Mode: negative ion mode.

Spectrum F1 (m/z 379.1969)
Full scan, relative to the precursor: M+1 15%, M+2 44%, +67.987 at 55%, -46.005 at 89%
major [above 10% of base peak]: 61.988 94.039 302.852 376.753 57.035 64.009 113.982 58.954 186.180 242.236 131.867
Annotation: Best ion formula, uncertain: C17H31O9-. This scan alone may not settle the call. Much of the strong signal is not assigned to this ion. RT 29.8 min. Collision energy 30.

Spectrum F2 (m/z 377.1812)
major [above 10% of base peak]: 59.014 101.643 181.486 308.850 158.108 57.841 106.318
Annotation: Best ion formula, uncertain: C17H29O9-. Much of the strong signal is not assigned to this ion. The spectrum may be mixed. RT 29.8 min. Collision energy 30.

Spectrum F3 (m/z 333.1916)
major [above 10% of base peak]: 59.014 [C2H3O2-] 87.009 [C3H3O3-] 113.061 [C6H9O2-] 61.988 95.050 [C6H7O-] 320.867 100.870 91.061 129.961
Annotation: Best ion formula, uncertain: C16H29O7-. Estimated probability 0.53. The spectrum may be mixed. RT 29.8 min. Collision energy 30.

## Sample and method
Species: Caenorhabditis elegans
Instrument: Thermo Orbitrap ID-X Tribrid
This injection: medium: NGM plates with OP50, 51 mM NaCl; genotype: osm-8(dr170) ptr-23(dr180) double mutant; time: day 1 adult; material: whole worms (day 1 adults); method: negative mode lipidomics, C18; chromatography: Reversed phase; Thermo Accucore Vanquish C18+ UHPLC (100 x 2.1mm, 1.5um)
Project: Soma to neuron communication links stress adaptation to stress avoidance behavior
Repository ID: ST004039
